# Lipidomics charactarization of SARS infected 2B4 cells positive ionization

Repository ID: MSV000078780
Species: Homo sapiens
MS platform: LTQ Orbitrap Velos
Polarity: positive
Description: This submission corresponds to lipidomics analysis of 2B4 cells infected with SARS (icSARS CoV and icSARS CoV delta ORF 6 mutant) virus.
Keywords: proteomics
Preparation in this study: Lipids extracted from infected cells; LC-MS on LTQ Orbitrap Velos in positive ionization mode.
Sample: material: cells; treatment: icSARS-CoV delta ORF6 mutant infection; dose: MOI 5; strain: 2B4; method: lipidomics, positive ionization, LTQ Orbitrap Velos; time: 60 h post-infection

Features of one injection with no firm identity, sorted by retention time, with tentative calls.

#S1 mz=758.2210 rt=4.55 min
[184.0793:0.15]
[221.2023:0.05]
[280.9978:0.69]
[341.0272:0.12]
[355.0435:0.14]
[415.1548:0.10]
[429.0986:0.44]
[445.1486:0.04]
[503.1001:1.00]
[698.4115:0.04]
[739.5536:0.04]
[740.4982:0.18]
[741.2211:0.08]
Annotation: Reads as siloxane background ion. A better scan would help confirm this. Estimated probability 0.93.

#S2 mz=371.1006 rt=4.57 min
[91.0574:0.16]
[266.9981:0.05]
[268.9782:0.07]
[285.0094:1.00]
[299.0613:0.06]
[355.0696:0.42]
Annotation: Reads as siloxane background ion. A better scan would help confirm this. Estimated probability 0.93.

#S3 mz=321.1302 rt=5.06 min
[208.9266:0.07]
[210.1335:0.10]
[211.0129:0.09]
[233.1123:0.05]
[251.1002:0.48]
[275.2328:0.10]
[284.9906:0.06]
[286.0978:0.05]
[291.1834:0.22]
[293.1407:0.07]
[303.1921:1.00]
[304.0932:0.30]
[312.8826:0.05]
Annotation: Tentative composition C15H22NaO6+. A better scan would help confirm this. Much of the strong signal is not assigned to this ion.

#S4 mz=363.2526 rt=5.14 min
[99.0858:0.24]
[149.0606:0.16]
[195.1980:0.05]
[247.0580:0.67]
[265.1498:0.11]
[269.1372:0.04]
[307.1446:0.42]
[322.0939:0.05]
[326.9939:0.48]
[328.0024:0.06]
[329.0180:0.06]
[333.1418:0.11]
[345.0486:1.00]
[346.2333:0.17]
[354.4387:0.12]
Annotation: Tentative composition C22H35O4+. A better scan would help confirm this. Much of the strong signal is not assigned to this ion.

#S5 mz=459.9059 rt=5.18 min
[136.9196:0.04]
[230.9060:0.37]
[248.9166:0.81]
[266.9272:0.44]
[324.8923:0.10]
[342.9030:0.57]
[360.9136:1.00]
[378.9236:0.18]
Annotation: Reads as inorganic or metal-containing ion. Estimated probability 0.80.

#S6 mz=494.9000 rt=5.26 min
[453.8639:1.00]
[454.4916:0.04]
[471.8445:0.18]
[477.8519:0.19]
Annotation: Reads as inorganic or metal-containing ion. Estimated probability 0.65.

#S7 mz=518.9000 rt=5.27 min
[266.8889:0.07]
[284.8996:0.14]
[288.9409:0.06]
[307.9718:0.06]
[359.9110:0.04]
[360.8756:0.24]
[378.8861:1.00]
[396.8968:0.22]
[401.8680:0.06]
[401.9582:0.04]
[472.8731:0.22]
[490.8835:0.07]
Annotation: Reads as inorganic or metal-containing ion. Estimated probability 0.80.

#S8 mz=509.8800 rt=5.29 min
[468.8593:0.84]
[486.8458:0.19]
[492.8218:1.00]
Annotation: Reads as inorganic or metal-containing ion. A better scan would help confirm this. Estimated probability 0.78.

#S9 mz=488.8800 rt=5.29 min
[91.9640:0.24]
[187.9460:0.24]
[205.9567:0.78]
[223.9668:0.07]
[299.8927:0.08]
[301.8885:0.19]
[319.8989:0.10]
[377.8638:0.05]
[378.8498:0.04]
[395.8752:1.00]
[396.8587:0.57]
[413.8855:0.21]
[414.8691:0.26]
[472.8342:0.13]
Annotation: Reads as inorganic or metal-containing ion. Estimated probability 0.80.

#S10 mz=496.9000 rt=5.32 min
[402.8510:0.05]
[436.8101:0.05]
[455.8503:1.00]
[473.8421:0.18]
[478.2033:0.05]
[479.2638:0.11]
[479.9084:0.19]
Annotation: Reads as inorganic or metal-containing ion. A better scan would help confirm this. Estimated probability 0.78.

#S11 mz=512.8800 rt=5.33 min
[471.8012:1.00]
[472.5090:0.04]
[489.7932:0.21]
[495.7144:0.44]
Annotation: Reads as inorganic or metal-containing ion. Estimated probability 0.65.

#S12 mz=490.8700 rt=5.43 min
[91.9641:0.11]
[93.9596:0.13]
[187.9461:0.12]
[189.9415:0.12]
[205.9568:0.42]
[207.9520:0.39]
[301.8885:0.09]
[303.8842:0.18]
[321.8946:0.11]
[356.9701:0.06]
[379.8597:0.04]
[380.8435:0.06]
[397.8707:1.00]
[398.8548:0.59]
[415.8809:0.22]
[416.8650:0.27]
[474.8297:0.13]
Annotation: Reads as inorganic or metal-containing ion. Estimated probability 0.80.

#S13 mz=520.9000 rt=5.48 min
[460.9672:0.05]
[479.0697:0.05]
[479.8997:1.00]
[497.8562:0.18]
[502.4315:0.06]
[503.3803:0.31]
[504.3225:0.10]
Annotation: Reads as inorganic or metal-containing ion. A better scan would help confirm this. Estimated probability 0.75.

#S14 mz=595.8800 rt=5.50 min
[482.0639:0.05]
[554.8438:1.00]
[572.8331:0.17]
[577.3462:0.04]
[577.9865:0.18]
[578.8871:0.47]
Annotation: Reads as inorganic or metal-containing ion. A better scan would help confirm this. Estimated probability 0.78.

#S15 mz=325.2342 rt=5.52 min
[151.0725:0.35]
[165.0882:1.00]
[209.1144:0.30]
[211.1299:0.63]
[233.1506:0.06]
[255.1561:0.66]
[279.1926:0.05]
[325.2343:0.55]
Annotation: Candidate ion formulas, none certain: C17H34NaO4+, score 0.15.
